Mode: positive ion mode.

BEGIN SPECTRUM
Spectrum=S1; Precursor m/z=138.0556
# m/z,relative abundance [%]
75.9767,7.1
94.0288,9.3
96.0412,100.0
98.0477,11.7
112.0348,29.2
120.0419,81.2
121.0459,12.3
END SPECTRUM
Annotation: The ion is C7H8NO2+. This scan alone may not settle the call. Much of the strong signal is not assigned to this ion. Observed at 363 s.

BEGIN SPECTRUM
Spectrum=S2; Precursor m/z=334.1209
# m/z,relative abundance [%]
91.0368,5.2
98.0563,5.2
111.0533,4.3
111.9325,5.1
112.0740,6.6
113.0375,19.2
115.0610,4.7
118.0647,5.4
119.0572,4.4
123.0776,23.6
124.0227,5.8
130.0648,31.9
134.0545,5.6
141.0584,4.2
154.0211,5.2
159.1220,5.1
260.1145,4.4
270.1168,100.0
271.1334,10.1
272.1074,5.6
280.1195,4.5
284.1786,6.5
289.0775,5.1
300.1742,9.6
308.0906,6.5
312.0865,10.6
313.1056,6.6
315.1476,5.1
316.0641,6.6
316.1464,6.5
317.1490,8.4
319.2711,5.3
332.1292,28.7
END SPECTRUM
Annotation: Small ions: 91.0368 C3H7O3+. Tentative formulas, best first: C16H20N3O3S+ (score 0.33, explains 57%). Observed at 374 s.

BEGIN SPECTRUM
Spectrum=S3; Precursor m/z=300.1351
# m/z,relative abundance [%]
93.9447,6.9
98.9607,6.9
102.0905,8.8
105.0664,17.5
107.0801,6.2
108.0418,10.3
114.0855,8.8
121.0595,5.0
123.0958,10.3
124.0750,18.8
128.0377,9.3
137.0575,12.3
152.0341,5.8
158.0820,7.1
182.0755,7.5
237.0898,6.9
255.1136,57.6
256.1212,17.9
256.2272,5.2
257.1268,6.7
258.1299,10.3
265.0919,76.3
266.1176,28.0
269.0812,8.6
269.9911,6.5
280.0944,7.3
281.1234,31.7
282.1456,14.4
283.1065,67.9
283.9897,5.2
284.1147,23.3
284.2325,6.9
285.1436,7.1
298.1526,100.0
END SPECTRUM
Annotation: Neutral losses: NH3 to 283.1065, CH3NO to 255.1136. Observed at 377 s.

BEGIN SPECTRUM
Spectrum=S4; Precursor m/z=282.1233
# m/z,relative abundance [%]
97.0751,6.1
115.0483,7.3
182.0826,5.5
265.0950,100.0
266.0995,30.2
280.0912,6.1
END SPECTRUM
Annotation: Likely formula C16H15N3O2 ([M+H]+, ion C16H16N3O2+). (p = 0.81). Observed at 371 s.
Fragment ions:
97.0751: C5H9N2+
115.0483: C4H7N2O2+
265.0950: C16H13N2O2+ (loss of NH3)

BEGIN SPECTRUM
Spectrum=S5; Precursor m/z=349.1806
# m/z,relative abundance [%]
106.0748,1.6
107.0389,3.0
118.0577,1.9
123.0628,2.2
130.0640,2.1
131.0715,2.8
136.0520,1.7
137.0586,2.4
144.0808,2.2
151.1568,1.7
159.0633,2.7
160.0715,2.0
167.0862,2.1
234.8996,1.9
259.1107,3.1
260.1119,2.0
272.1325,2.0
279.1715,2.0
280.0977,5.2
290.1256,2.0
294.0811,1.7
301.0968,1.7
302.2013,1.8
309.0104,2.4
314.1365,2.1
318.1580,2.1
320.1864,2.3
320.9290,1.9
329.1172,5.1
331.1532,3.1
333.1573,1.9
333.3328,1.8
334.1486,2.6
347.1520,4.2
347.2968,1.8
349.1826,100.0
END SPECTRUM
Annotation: Best ion formula, uncertain: C14H30NaO8+. This ion alone may not settle the call. Observed at 368 s.

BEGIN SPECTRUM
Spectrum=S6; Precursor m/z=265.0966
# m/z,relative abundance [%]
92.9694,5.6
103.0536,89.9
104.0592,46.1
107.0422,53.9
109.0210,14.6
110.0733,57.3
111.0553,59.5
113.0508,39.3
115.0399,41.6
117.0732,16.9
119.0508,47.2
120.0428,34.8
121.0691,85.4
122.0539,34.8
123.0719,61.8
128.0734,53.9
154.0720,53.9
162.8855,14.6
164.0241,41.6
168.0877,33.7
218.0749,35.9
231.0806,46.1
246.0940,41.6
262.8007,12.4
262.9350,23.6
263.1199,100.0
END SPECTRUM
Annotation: Best ion formula, uncertain: C16H13N2O2+. This ion alone may not settle the call. Observed at 374 s.

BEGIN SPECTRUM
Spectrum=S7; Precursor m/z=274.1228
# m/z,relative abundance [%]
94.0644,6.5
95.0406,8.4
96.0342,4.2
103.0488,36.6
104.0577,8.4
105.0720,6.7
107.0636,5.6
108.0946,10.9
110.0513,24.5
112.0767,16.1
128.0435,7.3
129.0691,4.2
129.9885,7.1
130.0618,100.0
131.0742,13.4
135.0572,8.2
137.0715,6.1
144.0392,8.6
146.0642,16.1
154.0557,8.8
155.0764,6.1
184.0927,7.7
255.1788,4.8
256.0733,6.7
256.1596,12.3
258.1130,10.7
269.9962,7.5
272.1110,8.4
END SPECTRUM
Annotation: Tentative formulas, best first: C11H20N3O3S+ (score 0.11, explains 65%). Observed at 372 s.

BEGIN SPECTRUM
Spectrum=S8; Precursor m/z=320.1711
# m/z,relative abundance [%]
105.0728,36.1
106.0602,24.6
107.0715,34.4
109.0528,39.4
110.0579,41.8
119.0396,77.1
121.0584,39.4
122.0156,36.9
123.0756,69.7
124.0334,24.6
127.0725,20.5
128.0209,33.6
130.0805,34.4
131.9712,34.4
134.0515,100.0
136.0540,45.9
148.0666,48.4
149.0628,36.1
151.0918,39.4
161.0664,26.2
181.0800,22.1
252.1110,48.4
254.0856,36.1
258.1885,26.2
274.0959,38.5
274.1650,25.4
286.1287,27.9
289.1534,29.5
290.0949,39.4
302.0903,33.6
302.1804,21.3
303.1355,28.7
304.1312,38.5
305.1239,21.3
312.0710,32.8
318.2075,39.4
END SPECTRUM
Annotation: Neutral losses: CH2O2 to 274.1650. Observed at 376 s.

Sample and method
Species: Bacteria (unidentified marine isolate)
Acquired on: micrOTOF-Q II
Medium: A1 liquid medium
Method: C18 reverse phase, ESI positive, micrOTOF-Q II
Insecticidal activity class: C
Material: bacterial culture extract
Extract: ethyl acetate
Title: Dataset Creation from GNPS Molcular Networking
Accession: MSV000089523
